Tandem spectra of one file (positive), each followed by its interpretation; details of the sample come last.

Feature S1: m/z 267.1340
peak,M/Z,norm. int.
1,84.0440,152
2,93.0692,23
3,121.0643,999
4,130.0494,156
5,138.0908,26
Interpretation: Tentatively gamma-glutamyltyramine, NC(CCC(=O)NCCc1ccc(O)cc1)C(=O)O or a related isomer (C13H18N2O4, [M+H]+). (p = 0.53). It comes off at 4.3 min.
Ranked candidates for C13H18N2O4 [M+H]+: gamma-glutamyltyramine, NC(CCC(=O)NCCc1ccc(O)cc1)C(=O)O, p=44% | NC(=O)CCC(NCCc1ccc(O)cc1)C(=O)O, p=3% | other, p=53%
Peak formulas, by exact mass: 130.0494 = C5H8NO3+ | 121.0643 = C8H9O+ | 84.0440 = C4H6NO+

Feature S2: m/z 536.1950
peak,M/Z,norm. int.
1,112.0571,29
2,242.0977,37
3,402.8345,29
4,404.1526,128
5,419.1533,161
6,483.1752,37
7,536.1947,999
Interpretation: Ion formula probably C20H35NNaO14+. (p = 0.51). It comes off at 4.2 min.
Peak formulas, by exact mass: 536.1947 = C20H35NNaO14+ (precursor) | 419.1533 = C18H27O11+ | 404.1526 = C17H26NO10+

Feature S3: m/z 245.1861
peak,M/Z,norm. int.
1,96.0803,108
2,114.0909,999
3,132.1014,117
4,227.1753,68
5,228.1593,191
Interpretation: Likely N-(6-aminohexanoyl)-6-aminohexanoic acid, NCCCCCC(=O)NCCCCCC(=O)O (C12H24N2O3, [M+H]+). Class: Fatty Acyls. (p = 0.74). It comes off at 4.2 min.
Ranked candidates for C12H24N2O3 [M+H]+: N-(6-aminohexanoyl)-6-aminohexanoic acid, NCCCCCC(=O)NCCCCCC(=O)O, p=74% | other, p=26%
Peak formulas, by exact mass: 228.1593 = C12H22NO3+ (loss of NH3) | 227.1753 = C12H23N2O2+ (loss of H2O) | 132.1014 = C6H14NO2+ | 114.0909 = C6H12NO+ | 96.0803 = C6H10N+

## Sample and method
Species: Sorghum bicolor
Instrument: Orbitrap Fusion
Run details: material: root; strain: accession PI29; method: HSS T3 reversed-phase LC, positive ESI, Orbitrap Fusion
Data set: Sorghum Root Metabolomics
Tags: Sorghum, root, plant
Repository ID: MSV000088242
